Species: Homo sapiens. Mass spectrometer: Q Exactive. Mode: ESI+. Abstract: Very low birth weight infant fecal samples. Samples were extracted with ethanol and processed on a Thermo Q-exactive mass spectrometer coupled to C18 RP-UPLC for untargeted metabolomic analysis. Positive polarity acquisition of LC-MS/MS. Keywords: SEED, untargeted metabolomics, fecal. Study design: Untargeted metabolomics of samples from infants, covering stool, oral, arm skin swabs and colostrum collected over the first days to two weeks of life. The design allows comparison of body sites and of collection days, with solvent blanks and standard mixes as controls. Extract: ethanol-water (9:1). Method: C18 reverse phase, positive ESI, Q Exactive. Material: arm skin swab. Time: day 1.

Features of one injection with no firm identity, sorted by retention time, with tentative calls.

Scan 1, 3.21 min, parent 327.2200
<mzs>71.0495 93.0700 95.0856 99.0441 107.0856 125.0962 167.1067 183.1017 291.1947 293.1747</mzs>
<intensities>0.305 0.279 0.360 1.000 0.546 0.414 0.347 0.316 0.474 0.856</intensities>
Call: Fragments with one fitting formula: 107.0856 C8H11+, 95.0856 C7H11+, 93.0700 C7H9+, 71.0495 C4H7O+.

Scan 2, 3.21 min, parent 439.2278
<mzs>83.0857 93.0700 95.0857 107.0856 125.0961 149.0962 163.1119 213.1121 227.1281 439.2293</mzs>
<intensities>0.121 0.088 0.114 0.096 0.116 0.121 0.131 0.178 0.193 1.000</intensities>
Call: Likely formula C21H36O8 ([M+Na]+, ion C21H36NaO8+). This scan alone may not settle the call. Estimated probability 0.81.
Peak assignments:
m/z 83.0857 C6H11+
m/z 93.0700 C7H9+
m/z 95.0857 C7H11+
m/z 107.0856 C8H11+
m/z 125.0961 C8H13O+
m/z 149.0962 C10H13O+
m/z 163.1119 C11H15O+
m/z 213.1121 C11H17O4+
m/z 227.1281 C12H19O4+
m/z 439.2293 C21H36NaO8+ precursor

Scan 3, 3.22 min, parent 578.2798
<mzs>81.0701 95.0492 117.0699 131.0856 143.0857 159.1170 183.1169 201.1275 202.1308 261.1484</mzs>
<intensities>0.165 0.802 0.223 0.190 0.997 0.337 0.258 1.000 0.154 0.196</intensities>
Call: Likely formula C26H40O13 ([M+NH4]+, ion C26H44NO13+). Estimated probability 0.88.
Peak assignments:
m/z 81.0701 C6H9+
m/z 95.0492 C6H7O+
m/z 117.0699 C9H9+
m/z 131.0856 C10H11+
m/z 143.0857 C11H11+
m/z 159.1170 C12H15+
m/z 183.1169 C14H15+
m/z 201.1275 C14H17O+
m/z 261.1484 C16H21O3+

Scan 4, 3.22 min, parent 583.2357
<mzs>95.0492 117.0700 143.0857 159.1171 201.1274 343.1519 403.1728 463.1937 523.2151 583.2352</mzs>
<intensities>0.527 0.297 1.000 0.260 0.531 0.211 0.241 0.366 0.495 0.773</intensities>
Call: Ion formula probably C26H40NaO13+. Estimated probability 0.74.
Peak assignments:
m/z 95.0492 C6H7O+
m/z 117.0700 C9H9+
m/z 143.0857 C11H11+
m/z 159.1171 C12H15+
m/z 201.1274 C14H17O+
m/z 343.1519 C18H24NaO5+
m/z 403.1728 C20H28NaO7+
m/z 523.2151 C24H36NaO11+ (C2H4O2 lost)
m/z 583.2352 C26H40NaO13+ precursor

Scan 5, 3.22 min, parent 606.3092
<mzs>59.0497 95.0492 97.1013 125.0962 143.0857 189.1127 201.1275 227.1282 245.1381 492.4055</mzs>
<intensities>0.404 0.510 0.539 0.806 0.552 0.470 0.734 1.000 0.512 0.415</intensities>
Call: Formula candidates: C28H48NO13+, score 0.21. Fragments with one fitting formula: 143.0857 C11H11+, 97.1013 C7H13+, 59.0497 C3H7O+.

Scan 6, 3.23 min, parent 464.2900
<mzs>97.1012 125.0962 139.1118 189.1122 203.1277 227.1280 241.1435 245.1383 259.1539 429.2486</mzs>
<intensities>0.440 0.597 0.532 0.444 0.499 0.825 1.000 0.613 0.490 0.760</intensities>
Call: Fragments with one fitting formula: 97.1012 C7H13+.

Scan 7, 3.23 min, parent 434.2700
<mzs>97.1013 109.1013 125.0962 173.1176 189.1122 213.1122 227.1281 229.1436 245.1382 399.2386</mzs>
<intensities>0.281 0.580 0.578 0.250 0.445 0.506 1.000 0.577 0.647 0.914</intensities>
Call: Fragments with one fitting formula: 173.1176 C9H17O3+, 109.1013 C8H13+, 97.1013 C7H13+.

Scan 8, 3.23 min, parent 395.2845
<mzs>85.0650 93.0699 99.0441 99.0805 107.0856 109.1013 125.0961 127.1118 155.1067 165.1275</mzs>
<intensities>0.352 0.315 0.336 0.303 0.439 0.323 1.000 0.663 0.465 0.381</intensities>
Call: Formula candidates: C20H43O5S+, score 0.15. Fragments with one fitting formula: 109.1013 C8H13+, 107.0856 C8H11+, 93.0699 C7H9+, 85.0650 C5H9O+.

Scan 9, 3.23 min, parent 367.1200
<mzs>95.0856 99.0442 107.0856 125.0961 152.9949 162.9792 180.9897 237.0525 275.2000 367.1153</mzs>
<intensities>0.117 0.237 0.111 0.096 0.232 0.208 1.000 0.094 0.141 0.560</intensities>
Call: Fragments with one fitting formula: 107.0856 C8H11+, 95.0856 C7H11+.

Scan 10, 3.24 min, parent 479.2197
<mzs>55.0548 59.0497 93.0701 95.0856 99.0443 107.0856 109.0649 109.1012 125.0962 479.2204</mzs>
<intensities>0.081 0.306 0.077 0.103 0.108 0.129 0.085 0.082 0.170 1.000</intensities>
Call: Formula candidates: C32H31O4+, score 0.15. Fragments with one fitting formula: 109.1012 C8H13+, 107.0856 C8H11+, 99.0443 C5H7O2+, 95.0856 C7H11+, 93.0701 C7H9+, 59.0497 C3H7O+, 55.0548 C4H7+.

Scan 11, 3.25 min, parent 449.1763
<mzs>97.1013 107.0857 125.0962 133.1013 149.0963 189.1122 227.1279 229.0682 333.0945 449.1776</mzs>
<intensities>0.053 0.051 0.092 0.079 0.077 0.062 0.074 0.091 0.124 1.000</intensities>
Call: Ion formula probably C21H30NaO9+. This ion alone may not settle the call. Estimated probability 0.68.
Peak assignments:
m/z 97.1013 C7H13+
m/z 107.0857 C8H11+
m/z 125.0962 C8H13O+
m/z 133.1013 C10H13+
m/z 149.0963 C10H13O+
m/z 189.1122 C9H17O4+
m/z 227.1279 C12H19O4+
m/z 229.0682 C8H14NaO6+
m/z 333.0945 C15H18NaO7+
m/z 449.1776 C21H30NaO9+ precursor

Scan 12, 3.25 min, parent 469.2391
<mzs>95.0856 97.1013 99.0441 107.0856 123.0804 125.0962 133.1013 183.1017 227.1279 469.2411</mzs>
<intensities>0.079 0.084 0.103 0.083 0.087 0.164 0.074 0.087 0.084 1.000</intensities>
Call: Ion formula probably C22H38NaO9+. Estimated probability 0.65.
Peak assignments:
m/z 95.0856 C7H11+
m/z 97.1013 C7H13+
m/z 99.0441 C5H7O2+
m/z 107.0856 C8H11+
m/z 123.0804 C8H11O+
m/z 125.0962 C8H13O+
m/z 133.1013 C10H13+
m/z 183.1017 C10H15O3+
m/z 227.1279 C12H19O4+
m/z 469.2411 C22H38NaO9+ precursor

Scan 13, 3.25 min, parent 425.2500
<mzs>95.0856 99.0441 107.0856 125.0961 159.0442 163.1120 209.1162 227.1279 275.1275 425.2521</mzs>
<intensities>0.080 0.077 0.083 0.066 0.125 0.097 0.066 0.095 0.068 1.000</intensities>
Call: Ion formula probably C21H38NaO7+. This scan alone may not settle the call. Estimated probability 0.71.
Peak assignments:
m/z 95.0856 C7H11+
m/z 99.0441 C5H7O2+
m/z 107.0856 C8H11+
m/z 125.0961 C8H13O+
m/z 159.0442 C10H7O2+
m/z 163.1120 C11H15O+
m/z 209.1162 C12H17O3+
m/z 227.1279 C12H19O4+
m/z 425.2521 C21H38NaO7+ precursor

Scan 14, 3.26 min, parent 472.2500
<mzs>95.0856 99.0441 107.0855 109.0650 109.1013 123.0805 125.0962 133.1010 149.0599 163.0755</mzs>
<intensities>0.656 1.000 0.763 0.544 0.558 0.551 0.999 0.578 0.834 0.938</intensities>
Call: Ion formula probably C21H39NNaO9+. This ion alone may not settle the call. Estimated probability 0.83.
Peak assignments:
m/z 95.0856 C7H11+
m/z 99.0441 C5H7O2+
m/z 107.0855 C8H11+
m/z 109.0650 C7H9O+
m/z 109.1013 C8H13+
m/z 123.0805 C8H11O+
m/z 125.0962 C8H13O+
m/z 133.1010 C10H13+
m/z 149.0599 C9H9O2+
m/z 163.0755 C10H11O2+

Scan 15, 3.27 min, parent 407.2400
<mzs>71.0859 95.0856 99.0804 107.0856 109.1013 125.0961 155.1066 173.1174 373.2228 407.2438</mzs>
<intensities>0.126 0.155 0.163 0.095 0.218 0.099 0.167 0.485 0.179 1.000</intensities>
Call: Fragments with one fitting formula: 109.1013 C8H13+, 107.0856 C8H11+, 95.0856 C7H11+, 71.0859 C5H11+.
